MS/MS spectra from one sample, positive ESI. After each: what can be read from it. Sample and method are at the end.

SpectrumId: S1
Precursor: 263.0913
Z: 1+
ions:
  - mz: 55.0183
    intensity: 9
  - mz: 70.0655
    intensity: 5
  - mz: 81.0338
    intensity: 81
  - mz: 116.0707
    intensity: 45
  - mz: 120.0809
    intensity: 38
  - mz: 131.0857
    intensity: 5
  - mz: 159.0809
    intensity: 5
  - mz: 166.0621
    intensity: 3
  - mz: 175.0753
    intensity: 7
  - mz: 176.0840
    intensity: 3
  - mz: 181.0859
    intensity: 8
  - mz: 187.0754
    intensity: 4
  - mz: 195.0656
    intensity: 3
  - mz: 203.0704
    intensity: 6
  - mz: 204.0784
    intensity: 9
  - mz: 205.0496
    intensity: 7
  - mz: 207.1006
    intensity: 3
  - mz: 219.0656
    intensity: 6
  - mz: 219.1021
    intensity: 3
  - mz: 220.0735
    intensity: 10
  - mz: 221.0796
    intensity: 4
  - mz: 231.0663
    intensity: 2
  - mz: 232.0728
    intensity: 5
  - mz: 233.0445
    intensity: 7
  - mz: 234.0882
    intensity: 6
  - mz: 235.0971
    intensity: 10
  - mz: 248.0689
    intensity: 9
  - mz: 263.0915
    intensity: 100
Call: Neutral losses: CO to 235.0971. Low-mass fragments fit 131.0857 C10H11+, 120.0809 C8H10N+, 116.0707 C5H10NO2+, 81.0338 C5H5O+, 70.0655 C4H8N+, 55.0183 C3H3O+. Commonly read as 120.0809 (phenylalanine immonium), though other structures fit. Retention time: 2.1 min.

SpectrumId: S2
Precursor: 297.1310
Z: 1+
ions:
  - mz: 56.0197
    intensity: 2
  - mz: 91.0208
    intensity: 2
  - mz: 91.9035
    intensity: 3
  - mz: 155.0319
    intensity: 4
    label: "C5H8NaO4+ (C8H14O2 lost)"
  - mz: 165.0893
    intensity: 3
    label: "C8H14NaO2+ (C5H8O4 lost)"
  - mz: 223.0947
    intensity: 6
    label: "C10H16NaO4+ (C3H6O2 lost)"
  - mz: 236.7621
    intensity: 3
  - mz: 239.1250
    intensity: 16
    label: "C11H20NaO4+ (C2H2O2 lost)"
  - mz: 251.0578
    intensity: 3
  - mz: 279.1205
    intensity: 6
    label: "C13H20NaO5+ (H2O lost)"
  - mz: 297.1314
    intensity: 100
    label: "C13H22NaO6+ precursor"
Call: C13H22NaO6+; most likely C13H22O6 as [M+Na]+. No structure assigned. Retention time: 2.1 min.

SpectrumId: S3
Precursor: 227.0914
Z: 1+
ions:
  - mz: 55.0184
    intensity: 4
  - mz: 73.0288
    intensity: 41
    label: "C3H5O2+ (C8H10O3 lost)"
  - mz: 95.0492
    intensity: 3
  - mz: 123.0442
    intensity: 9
    label: "C7H7O2+ (C4H8O3 lost)"
  - mz: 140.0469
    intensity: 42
    label: "C7H8O3+•"
  - mz: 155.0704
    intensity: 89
    label: "C8H11O3+ from *c1cc(OC)c(O)c(OC)c1"
  - mz: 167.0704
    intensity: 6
    label: "C9H11O3+ (C2H4O2 lost)"
  - mz: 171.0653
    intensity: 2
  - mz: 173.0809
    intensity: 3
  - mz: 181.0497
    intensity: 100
    label: "C9H9O4+ (C2H6O lost)"
  - mz: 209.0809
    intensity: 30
    label: "C11H13O4+ (H2O lost)"
  - mz: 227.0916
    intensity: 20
    label: "C11H15O5+ precursor"
Call: [M+H]+ of C11H14O5, probably COc1cc(C(=O)CCO)cc(OC)c1O. Retention time: 2.2 min.
Ranked candidates for C11H14O5 [M+H]+: 0.73 COc1cc(C(=O)CCO)cc(OC)c1O; 0.27 other

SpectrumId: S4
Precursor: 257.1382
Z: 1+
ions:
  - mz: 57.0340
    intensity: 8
    label: "C3H5O+"
  - mz: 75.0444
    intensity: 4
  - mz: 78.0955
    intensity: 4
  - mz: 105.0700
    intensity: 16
    label: "C8H9+ (C5H12O5 lost)"
  - mz: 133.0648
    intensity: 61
    label: "C9H9O+ (C4H12O4 lost)"
  - mz: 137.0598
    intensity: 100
    label: "C8H9O2+ (C5H12O3 lost)"
  - mz: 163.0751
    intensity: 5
    label: "C10H11O2+ (C3H10O3 lost)"
  - mz: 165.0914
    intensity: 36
    label: "C10H13O2+ (C3H8O3 lost)"
  - mz: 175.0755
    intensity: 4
    label: "C11H11O2+ (C2H10O3 lost)"
  - mz: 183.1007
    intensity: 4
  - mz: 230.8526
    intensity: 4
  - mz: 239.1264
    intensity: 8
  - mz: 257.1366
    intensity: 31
    label: "C13H21O5+ precursor"
Call: [M+H]+ of C13H20O5; best candidate, uncertain: 2-[4-(3-Hydroxypropyl)-2-methoxyphenoxy]-1,3-propanediol, COc1cc(CCCO)ccc1OC(CO)CO. Retention time: 2.1 min.
Ranked candidates for C13H20O5 [M+H]+: 0.65 2-[4-(3-Hydroxypropyl)-2-methoxyphenoxy]-1,3-propanediol, COc1cc(CCCO)ccc1OC(CO)CO; 0.35 other

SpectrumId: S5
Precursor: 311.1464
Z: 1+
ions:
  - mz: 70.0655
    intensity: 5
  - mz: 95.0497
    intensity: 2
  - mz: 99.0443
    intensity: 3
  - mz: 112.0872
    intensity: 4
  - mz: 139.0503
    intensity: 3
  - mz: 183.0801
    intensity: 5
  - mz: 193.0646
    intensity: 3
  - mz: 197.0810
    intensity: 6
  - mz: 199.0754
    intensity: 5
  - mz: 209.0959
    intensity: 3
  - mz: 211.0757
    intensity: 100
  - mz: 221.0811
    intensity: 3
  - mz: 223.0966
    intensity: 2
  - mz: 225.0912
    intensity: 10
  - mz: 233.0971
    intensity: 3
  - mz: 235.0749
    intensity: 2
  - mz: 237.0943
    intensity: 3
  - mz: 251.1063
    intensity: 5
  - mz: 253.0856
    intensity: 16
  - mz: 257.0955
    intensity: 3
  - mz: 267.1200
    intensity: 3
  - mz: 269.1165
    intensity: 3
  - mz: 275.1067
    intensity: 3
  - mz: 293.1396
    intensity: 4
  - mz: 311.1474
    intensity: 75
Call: Composition C14H24NaO6+; not identified further. This scan alone may not settle the call. Some main peaks are unassigned, so the spectrum may be mixed. Retention time: 2.1 min.

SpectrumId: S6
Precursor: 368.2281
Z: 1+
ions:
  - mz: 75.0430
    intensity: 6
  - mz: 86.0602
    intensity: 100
    label: "C4H8NO+"
  - mz: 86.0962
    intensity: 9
    label: "C5H12N+"
  - mz: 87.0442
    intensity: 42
    label: "C4H7O2+"
  - mz: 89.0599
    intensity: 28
    label: "C4H9O2+"
  - mz: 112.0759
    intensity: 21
    label: "C6H10NO+"
  - mz: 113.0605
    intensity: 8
    label: "C6H9O2+"
  - mz: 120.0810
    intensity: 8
    label: "C8H10N+"
  - mz: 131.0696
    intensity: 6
    label: "C6H11O3+"
  - mz: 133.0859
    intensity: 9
    label: "C6H13O3+"
  - mz: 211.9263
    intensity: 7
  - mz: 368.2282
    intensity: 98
    label: "C16H34NO8+ precursor"
Call: Ion formula probably C16H34NO8+. Retention time: 2.1 min.
Ranked candidates for C16H33NO8 [M+H]+: 0.23 NCCCC(=O)OCCOCCOCCOCCOCCOCCO; 0.05 CC(=O)NCCOCCOCCOCCOCCOCCOCCO (in silico); 0.72 other

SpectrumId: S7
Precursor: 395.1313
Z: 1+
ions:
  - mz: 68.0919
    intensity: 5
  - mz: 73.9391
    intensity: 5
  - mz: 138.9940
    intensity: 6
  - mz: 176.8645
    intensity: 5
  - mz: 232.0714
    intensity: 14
    label: "C11H13NaO4+•"
  - mz: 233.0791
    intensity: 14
    label: "C11H14NaO4+ (C6H10O5 lost)"
  - mz: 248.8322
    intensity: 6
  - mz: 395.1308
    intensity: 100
    label: "C17H24NaO9+ precursor"
Call: C17H24NaO9+; most likely C17H24O9 as [M+Na]+. No structure assigned. Retention time: 2.1 min.
Ranked candidates for C17H24O9 [M+Na]+: 0.06 COc1cc(C=CCO)cc(CO)c1OC1OC(CO)C(O)C(O)C1O; 0.04 COc1cc(CC(C)=O)cc(OC)c1OC1OC(CO)C(O)C(O)C1O (in silico); 0.90 other

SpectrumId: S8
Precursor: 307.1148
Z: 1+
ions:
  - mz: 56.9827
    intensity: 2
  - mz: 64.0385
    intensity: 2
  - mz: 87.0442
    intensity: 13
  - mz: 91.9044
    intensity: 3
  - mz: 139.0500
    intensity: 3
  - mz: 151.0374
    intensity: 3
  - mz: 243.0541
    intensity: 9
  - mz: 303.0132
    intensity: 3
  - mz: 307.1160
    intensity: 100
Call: Ion formula probably C14H20NaO6+. Retention time: 2.2 min.

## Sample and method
Organism or sample type: Homo sapiens
MS platform: Q Exactive
Preparation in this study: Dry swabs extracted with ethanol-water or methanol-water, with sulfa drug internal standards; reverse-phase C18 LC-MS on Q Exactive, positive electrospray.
Run details: treatment: bacteriophage therapy with antibiotics; method: C18 reverse phase, positive ESI, Q Exactive; clinical group: Staphylococcus aureus device infection; extract: ethanol-water (1:1); time: day 18; material: skin swab
Dataset: Bacteriophage
Tags: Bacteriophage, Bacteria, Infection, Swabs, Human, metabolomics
